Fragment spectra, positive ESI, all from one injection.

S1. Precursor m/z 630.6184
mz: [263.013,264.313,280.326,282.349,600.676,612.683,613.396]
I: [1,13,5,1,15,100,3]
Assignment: Composition C42H80NO2+; not identified further. A better scan would help confirm this. Much of the strong signal is not assigned to this ion. Retention 1478 s.

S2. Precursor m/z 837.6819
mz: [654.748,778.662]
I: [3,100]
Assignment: Composition C47H95N2NaO6P+; not identified further. A better scan would help confirm this. Retention 1467 s.

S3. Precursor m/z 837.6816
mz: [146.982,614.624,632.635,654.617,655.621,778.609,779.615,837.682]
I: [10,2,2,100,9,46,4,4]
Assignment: Likely the lipid SM 42:1;O2 (C47H95N2O6P, [M+Na]+). Retention 1447 s.
Annotated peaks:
  m/z 146.982 C2H5NaO4P+
  m/z 778.609 C44H86NNaO6P+
  m/z 837.682 precursor

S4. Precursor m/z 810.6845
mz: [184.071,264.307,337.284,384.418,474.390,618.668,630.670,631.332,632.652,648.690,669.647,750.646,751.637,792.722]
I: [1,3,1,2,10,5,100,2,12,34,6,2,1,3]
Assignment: Ion formula probably C48H92NO8+. A better scan would help confirm this. Retention 1454 s.

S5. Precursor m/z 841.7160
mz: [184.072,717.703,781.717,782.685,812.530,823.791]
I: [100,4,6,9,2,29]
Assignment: Ion formula probably C49H98N2O6P+. A better scan would help confirm this. Retention 1450 s.

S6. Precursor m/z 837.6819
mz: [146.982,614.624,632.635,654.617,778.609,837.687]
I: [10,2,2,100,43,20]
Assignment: Likely the lipid SM 42:1;O2 (C47H95N2O6P, [M+Na]+). Retention 1467 s.
Annotated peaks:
  m/z 146.982 C2H5NaO4P+
  m/z 778.609 C44H86NNaO6P+
  m/z 837.687 precursor

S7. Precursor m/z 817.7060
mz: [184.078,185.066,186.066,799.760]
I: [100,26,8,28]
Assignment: Ion formula probably C47H96N2O6P+. What was isolated is the M+2 isotope of that ion. Retention 1456 s.

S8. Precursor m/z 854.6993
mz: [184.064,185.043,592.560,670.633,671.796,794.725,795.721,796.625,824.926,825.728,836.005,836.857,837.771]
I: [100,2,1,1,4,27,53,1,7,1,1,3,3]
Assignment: Ion formula probably C50H97NO7P+. A better scan would help confirm this. Retention 1450 s.

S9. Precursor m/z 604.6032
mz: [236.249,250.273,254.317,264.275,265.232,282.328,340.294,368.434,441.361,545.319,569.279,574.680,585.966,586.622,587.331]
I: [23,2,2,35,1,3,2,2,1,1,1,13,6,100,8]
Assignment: Composition C40H78NO2+; not identified further. A better scan would help confirm this. Much of the strong signal is not assigned to this ion. Retention 1482 s.

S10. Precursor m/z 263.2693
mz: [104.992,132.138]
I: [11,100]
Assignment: Ion formula probably C14H35N2O2+. Retention 1478 s.
Annotated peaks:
  m/z 132.138 C7H18NO+

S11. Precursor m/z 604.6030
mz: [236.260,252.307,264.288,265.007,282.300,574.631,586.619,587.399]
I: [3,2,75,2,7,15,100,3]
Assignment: Reads as inorganic or metal-containing ion. Retention 1471 s.

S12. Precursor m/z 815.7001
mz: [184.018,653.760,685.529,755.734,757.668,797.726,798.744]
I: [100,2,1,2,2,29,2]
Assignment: Ion formula probably C47H96N2O6P+. Retention 1488 s.

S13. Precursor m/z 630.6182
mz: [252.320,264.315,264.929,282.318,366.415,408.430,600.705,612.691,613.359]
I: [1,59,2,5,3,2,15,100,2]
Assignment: Ion formula probably C42H80NO2+. A better scan would help confirm this. Much of the strong signal is not assigned to this ion. Retention 1469 s.

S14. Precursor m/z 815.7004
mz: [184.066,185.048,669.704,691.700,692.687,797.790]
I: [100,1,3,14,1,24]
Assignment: Ion formula probably C47H96N2O6P+. Retention 1441 s.

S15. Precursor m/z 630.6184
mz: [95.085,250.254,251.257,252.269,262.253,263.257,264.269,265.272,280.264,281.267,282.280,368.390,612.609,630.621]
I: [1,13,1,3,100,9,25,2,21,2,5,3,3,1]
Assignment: A weak lead: Cer 42:2;O2, C42H81NO3, [M+H-H2O]+. Retention 1477 s.
Annotated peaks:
  m/z 250.254 C17H32N+
  m/z 262.253 C18H32N+
  m/z 264.269 C18H34N+
  m/z 280.264 C18H34NO+
  m/z 282.280 C18H36NO+
  m/z 630.621 precursor

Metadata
Mass spectrometer: LTQ Velos ETD
Run type: pooled QC
Method: LC-MS/MS lipidomics positive mode
Study: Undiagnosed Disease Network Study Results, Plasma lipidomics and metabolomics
